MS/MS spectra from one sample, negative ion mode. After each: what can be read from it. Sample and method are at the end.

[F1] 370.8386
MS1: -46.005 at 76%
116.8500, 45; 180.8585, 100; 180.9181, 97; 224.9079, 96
Likely inorganic or metal-containing ion. Eluted at 0.2 min. CE 25.

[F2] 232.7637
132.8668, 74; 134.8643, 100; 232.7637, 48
Likely inorganic or metal-containing ion. This scan alone may not settle the call. Eluted at 0.2 min. CE 25.

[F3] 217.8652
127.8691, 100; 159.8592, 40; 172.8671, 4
Likely inorganic or metal-containing ion. Eluted at 0.2 min. CE 25.

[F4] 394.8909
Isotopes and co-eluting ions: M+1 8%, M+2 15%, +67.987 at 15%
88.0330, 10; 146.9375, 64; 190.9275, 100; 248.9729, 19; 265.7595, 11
Likely inorganic or metal-containing ion. Eluted at 0.2 min. CE 25.

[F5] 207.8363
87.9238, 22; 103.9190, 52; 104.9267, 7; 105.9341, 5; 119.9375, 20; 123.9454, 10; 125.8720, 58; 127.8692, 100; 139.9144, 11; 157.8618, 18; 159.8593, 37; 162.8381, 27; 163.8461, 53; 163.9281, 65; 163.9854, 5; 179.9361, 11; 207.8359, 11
Likely inorganic or metal-containing ion. The spectrum may be mixed. Eluted at 0.2 min. CE 25.

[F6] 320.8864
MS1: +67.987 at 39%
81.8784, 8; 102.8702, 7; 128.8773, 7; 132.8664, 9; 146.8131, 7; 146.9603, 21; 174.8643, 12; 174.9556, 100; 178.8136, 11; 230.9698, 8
Likely inorganic or metal-containing ion. Eluted at 0.3 min. CE 25.

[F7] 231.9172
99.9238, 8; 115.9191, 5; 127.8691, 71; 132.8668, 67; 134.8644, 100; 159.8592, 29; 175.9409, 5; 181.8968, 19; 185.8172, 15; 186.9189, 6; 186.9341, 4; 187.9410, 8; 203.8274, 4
Likely inorganic or metal-containing ion. The spectrum may be mixed. Eluted at 0.3 min. CE 25.

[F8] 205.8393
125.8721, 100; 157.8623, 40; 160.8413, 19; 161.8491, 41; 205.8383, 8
Likely inorganic or metal-containing ion. Eluted at 0.3 min. CE 25.

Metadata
Instrument: Thermo Q Exactive Orbitrap
Preparation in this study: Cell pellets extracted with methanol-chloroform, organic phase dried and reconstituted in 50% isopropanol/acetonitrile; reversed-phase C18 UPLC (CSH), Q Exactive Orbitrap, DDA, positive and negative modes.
Run type: pooled QC
Method: negative ion mode
Sample metadata: chromatography: Reversed phase; ACQUITY UPLC CSH C18 (150 x 2.1mm,1.7um); sample source: Renal cancer cells (RCC4) Factor Value[Ion; material: Renal cancer cells (RCC4)
Data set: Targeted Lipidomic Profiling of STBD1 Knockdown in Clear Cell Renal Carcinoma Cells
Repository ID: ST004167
